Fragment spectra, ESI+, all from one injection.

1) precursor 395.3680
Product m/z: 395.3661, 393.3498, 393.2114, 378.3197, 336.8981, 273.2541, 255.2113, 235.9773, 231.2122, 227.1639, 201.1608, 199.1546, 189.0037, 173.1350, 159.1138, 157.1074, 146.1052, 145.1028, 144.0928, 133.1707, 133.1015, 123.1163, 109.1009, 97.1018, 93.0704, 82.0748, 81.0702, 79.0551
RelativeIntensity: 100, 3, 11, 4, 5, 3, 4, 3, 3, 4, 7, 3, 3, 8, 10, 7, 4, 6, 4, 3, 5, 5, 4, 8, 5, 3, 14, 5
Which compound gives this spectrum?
Ion formula probably C29H47+. Retention 556 s.

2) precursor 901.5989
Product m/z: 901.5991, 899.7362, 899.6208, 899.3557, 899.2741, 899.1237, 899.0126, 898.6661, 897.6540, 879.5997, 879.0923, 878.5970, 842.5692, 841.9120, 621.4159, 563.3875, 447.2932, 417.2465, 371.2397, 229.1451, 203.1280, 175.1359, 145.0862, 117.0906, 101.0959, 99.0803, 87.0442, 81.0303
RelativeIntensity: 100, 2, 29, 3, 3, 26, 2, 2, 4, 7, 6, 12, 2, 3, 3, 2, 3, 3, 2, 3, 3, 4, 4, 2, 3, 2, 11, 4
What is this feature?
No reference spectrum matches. No confident formula. Fragments with one fitting formula: 145.0862 C7H13O3+, 87.0442 C4H7O2+. Retention 569 s.

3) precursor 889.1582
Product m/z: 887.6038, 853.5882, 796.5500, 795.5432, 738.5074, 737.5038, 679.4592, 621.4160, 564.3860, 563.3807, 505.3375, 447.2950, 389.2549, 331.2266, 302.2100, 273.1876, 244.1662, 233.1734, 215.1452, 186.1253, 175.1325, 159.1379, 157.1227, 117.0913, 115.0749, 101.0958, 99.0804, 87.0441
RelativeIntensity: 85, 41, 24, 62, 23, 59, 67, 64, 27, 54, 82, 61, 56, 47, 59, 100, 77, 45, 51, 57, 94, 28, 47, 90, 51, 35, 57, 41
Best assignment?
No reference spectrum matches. No confident formula. Fragments with one fitting formula: 157.1227 C9H17O2+, 117.0913 C6H13O2+, 87.0441 C4H7O2+. Retention 561 s.

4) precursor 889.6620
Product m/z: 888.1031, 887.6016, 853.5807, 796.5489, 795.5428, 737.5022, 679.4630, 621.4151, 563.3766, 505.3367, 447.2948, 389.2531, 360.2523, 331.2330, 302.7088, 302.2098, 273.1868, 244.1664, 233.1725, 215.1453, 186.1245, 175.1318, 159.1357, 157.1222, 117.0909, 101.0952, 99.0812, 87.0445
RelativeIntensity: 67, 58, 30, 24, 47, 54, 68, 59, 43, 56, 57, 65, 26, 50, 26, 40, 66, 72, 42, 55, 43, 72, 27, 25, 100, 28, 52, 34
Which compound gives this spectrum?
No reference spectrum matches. No confident formula. Fragments with one fitting formula: 99.0812 C6H11O+, 87.0445 C4H7O2+. Retention 563 s.

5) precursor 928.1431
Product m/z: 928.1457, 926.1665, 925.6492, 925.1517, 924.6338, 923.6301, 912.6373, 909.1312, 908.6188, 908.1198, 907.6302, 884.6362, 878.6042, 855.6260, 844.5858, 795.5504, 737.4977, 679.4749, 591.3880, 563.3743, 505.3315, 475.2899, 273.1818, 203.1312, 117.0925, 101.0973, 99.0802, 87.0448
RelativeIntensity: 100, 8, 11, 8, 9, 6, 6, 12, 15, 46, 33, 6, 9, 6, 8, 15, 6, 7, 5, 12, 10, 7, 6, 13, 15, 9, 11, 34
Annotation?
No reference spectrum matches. No confident formula. Fragments with one fitting formula: 87.0448 C4H7O2+. Retention 581 s.

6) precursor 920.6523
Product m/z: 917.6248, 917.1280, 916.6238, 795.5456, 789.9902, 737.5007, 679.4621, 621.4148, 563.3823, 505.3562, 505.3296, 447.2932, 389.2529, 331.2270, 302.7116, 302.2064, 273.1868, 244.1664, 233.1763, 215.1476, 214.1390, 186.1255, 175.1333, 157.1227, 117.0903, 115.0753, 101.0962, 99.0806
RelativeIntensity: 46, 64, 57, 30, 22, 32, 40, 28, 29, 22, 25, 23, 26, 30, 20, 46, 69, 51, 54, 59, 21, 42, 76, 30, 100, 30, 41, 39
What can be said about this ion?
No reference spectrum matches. No confident formula. Fragments with one fitting formula: 157.1227 C9H17O2+, 101.0962 C6H13O+, 99.0806 C6H11O+. Retention 568 s.

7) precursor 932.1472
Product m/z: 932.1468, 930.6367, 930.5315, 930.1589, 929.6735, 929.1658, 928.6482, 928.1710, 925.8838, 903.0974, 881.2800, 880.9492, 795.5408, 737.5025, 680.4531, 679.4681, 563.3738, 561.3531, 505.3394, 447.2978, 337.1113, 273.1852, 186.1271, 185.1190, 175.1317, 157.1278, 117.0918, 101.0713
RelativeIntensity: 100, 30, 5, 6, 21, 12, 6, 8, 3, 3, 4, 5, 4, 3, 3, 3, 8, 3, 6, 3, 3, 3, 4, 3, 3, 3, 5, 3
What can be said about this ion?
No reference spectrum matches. No confident formula. Fragments with one fitting formula: 117.0918 C6H13O2+, 101.0713 C4H9N2O+. Retention 566 s.

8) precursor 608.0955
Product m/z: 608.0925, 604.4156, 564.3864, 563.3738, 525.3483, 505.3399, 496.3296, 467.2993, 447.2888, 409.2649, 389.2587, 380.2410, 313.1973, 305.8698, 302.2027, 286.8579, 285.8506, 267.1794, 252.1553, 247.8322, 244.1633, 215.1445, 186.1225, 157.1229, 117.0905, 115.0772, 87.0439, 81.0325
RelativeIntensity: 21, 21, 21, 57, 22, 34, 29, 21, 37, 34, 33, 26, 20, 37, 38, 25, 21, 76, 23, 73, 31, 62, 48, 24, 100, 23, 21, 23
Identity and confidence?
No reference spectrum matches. No confident formula. Fragments with one fitting formula: 157.1229 C9H17O2+, 87.0439 C4H7O2+. Retention 560 s.

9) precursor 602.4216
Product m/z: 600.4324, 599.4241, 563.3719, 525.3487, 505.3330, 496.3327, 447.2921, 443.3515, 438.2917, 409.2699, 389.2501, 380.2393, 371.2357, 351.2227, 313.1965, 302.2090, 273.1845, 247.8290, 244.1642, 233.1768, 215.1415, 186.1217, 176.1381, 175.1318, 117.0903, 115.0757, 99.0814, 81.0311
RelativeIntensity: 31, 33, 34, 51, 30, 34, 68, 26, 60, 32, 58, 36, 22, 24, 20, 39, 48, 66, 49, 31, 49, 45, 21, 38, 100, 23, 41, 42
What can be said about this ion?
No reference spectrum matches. No confident formula. Fragments with one fitting formula: 115.0757 C6H11O2+. Retention 560 s.

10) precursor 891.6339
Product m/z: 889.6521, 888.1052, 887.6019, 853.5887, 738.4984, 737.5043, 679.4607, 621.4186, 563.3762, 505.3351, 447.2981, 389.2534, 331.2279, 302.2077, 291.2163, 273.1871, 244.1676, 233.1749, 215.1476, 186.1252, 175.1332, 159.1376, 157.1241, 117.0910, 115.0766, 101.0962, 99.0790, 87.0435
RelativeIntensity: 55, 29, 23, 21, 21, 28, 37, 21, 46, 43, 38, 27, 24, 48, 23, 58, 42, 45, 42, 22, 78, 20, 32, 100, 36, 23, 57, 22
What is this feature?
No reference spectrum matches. No confident formula. Fragments with one fitting formula: 117.0910 C6H13O2+, 101.0962 C6H13O+, 87.0435 C4H7O2+. Retention 556 s.

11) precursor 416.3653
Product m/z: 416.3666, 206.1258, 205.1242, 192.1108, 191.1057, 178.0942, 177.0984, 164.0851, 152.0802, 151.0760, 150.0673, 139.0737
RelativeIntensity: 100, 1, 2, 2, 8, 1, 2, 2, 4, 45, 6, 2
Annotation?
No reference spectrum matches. Tentative formulas, best first: C24H51NO2P+ (40% of fragment height). Fragments with one fitting formula: 151.0760 C9H11O2+. Retention 563 s.

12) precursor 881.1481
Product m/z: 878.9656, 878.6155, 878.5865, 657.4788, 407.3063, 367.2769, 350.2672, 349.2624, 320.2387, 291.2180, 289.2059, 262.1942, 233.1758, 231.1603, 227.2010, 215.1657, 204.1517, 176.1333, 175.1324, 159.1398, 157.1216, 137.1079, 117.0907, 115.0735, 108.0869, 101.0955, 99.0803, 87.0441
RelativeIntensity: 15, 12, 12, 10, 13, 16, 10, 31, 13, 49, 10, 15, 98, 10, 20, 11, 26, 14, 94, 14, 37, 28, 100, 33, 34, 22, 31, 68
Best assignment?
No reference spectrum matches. No confident formula. Fragments with one fitting formula: 137.1079 C8H13N2+, 87.0441 C4H7O2+. Retention 558 s.

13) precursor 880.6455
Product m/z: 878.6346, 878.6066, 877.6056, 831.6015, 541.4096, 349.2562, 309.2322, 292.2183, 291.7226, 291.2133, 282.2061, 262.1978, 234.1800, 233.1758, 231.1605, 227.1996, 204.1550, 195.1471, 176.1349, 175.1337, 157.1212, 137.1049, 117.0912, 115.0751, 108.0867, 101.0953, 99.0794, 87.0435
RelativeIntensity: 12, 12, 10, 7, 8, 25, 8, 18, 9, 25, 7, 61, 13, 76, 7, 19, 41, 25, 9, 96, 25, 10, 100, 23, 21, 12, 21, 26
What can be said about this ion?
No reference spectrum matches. No confident formula. Fragments with one fitting formula: 117.0912 C6H13O2+, 87.0435 C4H7O2+. Retention 557 s.

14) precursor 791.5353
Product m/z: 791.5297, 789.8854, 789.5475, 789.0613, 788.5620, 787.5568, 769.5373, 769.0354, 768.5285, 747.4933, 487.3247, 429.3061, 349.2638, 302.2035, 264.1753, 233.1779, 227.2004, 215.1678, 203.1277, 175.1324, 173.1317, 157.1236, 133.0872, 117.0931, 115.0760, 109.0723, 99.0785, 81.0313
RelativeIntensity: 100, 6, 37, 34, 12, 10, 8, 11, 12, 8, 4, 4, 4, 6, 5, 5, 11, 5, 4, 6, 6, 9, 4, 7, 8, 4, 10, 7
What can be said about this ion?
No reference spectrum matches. No confident formula. Fragments with one fitting formula: 173.1317 C13H17+, 115.0760 C6H11O2+. Retention 565 s.

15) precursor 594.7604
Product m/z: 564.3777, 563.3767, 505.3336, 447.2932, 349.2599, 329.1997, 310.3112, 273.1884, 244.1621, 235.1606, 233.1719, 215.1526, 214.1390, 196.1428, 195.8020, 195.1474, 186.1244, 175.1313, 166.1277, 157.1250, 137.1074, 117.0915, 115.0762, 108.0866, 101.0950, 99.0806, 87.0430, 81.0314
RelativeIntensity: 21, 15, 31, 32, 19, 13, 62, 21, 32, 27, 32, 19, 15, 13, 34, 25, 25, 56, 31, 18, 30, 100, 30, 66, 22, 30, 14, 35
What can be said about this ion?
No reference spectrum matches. No confident formula. Fragments with one fitting formula: 137.1074 C8H13N2+, 117.0915 C6H13O2+, 99.0806 C6H11O+. Retention 558 s.

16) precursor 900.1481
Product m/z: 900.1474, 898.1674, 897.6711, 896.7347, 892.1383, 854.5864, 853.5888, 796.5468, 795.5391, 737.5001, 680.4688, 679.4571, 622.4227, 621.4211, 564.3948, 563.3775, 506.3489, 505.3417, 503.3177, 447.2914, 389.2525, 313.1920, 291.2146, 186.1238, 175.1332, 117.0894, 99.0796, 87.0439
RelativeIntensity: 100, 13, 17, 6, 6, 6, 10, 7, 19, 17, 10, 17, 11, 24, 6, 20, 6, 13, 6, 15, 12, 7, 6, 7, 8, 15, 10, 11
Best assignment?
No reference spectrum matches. No confident formula. Fragments with one fitting formula: 87.0439 C4H7O2+. Retention 557 s.

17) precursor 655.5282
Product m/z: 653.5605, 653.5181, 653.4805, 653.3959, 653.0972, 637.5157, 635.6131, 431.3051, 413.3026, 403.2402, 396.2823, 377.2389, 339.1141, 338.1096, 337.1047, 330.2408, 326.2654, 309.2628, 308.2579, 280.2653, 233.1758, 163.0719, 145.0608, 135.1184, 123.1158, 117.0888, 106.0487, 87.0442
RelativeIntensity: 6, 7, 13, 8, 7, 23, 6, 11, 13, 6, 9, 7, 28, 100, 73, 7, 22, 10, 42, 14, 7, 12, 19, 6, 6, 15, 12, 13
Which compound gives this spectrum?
Composition C37H71N2O7+; not identified further. A better scan would help confirm this. Retention 562 s.

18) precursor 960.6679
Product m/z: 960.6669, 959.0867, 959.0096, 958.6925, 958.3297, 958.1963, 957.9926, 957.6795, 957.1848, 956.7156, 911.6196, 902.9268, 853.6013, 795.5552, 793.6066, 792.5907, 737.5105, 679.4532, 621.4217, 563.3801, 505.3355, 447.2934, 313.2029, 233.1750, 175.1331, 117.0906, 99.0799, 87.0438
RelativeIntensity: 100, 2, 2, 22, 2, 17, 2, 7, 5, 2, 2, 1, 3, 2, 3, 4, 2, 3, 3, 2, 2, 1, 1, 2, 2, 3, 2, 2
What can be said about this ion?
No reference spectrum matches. No confident formula. Fragments with one fitting formula: 87.0438 C4H7O2+. Retention 580 s.

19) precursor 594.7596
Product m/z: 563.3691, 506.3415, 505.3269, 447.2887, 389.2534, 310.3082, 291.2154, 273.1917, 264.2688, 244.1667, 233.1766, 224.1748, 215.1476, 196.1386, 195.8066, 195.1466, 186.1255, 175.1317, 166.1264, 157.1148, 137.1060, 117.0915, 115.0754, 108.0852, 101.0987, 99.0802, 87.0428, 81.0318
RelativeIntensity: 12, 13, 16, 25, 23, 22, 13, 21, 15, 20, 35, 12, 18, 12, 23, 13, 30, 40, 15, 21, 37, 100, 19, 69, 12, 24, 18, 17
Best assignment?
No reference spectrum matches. No confident formula. Fragments with one fitting formula: 117.0915 C6H13O2+, 115.0754 C6H11O2+. Retention 559 s.

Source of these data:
Source: Homo sapiens
Mass spectrometer: maXis
Material: feces
Project: Danone fermentation study
Accession: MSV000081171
